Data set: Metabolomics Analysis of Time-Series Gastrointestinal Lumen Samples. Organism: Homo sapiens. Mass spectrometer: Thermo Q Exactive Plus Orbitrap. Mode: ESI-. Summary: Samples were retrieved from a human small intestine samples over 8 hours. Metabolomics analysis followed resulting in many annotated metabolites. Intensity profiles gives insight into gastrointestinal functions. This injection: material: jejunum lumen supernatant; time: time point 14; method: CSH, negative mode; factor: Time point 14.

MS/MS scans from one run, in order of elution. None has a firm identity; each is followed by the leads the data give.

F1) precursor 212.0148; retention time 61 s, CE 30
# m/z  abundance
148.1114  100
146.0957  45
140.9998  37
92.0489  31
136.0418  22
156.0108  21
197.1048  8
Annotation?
No formula scored well. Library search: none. The spectrum may be mixed.

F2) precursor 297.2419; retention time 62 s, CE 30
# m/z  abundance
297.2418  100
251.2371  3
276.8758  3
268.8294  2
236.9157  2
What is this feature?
Composition C18H33O3-; not identified further.

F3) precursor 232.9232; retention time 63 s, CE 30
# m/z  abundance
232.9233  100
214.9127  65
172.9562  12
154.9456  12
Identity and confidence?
Likely inorganic or metal-containing ion. Confidence 0.80.

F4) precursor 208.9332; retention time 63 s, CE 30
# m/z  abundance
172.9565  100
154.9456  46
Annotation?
Composition C7H4Cl3O-; not identified further. A better scan would help confirm this.

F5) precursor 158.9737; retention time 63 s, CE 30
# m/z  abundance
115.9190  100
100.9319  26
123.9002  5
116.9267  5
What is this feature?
Likely inorganic or metal-containing ion. Confidence 0.80.

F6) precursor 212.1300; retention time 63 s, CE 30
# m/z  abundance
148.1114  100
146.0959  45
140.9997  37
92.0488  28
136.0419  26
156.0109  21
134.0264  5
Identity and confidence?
No formula scored well. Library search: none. The spectrum may be mixed.

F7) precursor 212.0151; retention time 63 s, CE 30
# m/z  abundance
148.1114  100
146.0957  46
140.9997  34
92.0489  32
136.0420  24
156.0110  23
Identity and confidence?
No formula scored well. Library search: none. The spectrum may be mixed.

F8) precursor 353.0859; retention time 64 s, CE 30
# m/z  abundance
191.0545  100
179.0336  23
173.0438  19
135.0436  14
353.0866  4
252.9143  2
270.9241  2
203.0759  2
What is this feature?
Likely Chlorogenic Acid, O=C(C=Cc1ccc(O)c(O)c1)OC1CC(O)(C(=O)O)CC(O)C1O (C16H18O9, [M-H]-). Likely class: Cinnamic acids and derivatives. Confidence 0.73.
Ranked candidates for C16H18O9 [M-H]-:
- Chlorogenic Acid, O=C(C=Cc1ccc(O)c(O)c1)OC1CC(O)(C(=O)O)CC(O)C1O 0.73
- 1-Caffeoylquinic acid, O=C(C=Cc1ccc(O)c(O)c1)OC1(C(=O)O)CC(O)C(O)C(O)C1 0.05
- Cryptochlorogenic acid, O=C(C=Cc1ccc(O)c(O)c1)OC1C(O)CC(O)(C(=O)O)CC1O 0.05
- something else 0.17
Assigned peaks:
- 353.0866 C16H17O9- (precursor)
- 191.0545 C7H11O6- quinate
- 179.0336 C9H7O4- caffeate
- 173.0438 C7H9O5- from *C1CC(O)(C(=O)O)CC(O)C1O
- 135.0436 C8H7O2- from *C=Cc1ccc(O)c(O)c1

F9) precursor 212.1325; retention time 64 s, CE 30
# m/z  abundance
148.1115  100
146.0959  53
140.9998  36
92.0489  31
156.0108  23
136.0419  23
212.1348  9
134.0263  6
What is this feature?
No formula scored well. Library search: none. The spectrum may be mixed.

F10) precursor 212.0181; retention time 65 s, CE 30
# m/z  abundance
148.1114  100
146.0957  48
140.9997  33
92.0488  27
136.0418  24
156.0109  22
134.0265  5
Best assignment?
No formula scored well. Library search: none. The spectrum may be mixed.

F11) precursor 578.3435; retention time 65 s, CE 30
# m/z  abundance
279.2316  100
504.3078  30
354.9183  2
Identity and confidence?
A weak lead: LPC 18:2, C26H50NO7P, [M+CH3COO]-. A better scan would help confirm this. Confidence 0.63.
Assigned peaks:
- 504.3078 C25H47NO7P- (loss of C3H6O2)
- 279.2316 C18H31O2-

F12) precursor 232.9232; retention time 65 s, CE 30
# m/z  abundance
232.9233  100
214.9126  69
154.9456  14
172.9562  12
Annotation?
Likely inorganic or metal-containing ion. Confidence 0.80.

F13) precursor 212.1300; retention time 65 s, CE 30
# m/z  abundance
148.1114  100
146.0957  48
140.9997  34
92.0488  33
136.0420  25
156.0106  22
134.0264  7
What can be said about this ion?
No formula scored well. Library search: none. The spectrum may be mixed.

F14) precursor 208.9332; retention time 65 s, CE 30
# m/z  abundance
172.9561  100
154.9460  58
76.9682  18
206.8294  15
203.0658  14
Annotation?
Composition C7H4Cl3O-; not identified further. A better scan would help confirm this.

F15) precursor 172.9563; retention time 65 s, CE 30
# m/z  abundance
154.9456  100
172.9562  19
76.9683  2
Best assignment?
Tentative composition C7H3Cl2O-. Possibly formed in the source. Confidence 0.84.

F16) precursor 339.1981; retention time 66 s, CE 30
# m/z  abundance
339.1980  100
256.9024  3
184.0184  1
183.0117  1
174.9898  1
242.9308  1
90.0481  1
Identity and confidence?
Tentative composition C19H31O3S-. A better scan would help confirm this.

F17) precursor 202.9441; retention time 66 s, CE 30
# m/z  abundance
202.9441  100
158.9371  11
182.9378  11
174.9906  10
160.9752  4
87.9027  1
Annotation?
Likely inorganic or metal-containing ion. Confidence 0.80.

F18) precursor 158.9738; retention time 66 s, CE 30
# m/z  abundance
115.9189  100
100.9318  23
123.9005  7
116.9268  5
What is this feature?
Likely inorganic or metal-containing ion. Confidence 0.80.

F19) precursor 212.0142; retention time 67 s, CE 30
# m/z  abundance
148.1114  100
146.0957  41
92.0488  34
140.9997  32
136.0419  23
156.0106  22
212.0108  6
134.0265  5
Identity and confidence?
No formula scored well. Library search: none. The spectrum may be mixed.

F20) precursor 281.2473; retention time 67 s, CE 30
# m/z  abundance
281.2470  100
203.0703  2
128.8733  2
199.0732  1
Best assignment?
Tentative composition C18H33O2-.

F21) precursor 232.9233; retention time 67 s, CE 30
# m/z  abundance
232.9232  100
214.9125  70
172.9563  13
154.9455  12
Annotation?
Likely inorganic or metal-containing ion. Confidence 0.80.

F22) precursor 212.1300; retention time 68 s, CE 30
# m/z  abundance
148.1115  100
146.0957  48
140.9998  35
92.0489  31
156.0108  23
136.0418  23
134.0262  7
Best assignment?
No formula scored well. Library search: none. The spectrum may be mixed.

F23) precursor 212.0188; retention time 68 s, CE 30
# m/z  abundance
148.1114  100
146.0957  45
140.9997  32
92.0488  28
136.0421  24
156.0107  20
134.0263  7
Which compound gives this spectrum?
No formula scored well. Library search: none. The spectrum may be mixed.

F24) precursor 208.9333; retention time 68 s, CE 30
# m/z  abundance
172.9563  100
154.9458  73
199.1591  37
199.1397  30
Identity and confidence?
Likely formula C7H5Cl3O ([M-H]-, ion C7H4Cl3O-). A better scan would help confirm this. Confidence 0.80.
Assigned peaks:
- 172.9563 C7H3Cl2O- (loss of HCl)

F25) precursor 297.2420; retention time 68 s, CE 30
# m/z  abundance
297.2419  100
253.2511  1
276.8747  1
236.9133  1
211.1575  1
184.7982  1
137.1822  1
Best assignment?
Tentative composition C18H33O3-.

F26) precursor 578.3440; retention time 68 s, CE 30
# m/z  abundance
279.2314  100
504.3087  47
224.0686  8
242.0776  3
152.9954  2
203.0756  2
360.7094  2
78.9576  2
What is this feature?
Probably LPC 18:2, C26H50NO7P, as [M+CH3COO]-. Confidence 0.86.
Assigned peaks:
- 504.3087 C25H47NO7P- (loss of C3H6O2)
- 279.2314 C18H31O2-
- 224.0686 C7H15NO5P-

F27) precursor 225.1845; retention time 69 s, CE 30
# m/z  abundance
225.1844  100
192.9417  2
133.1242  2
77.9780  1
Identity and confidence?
Tentative composition C14H25O2-.

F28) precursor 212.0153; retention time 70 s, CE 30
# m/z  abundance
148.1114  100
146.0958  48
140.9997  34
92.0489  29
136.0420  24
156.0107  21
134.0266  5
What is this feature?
No formula scored well. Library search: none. The spectrum may be mixed.

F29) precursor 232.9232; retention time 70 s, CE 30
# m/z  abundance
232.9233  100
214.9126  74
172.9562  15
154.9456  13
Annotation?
Likely inorganic or metal-containing ion. Confidence 0.80.
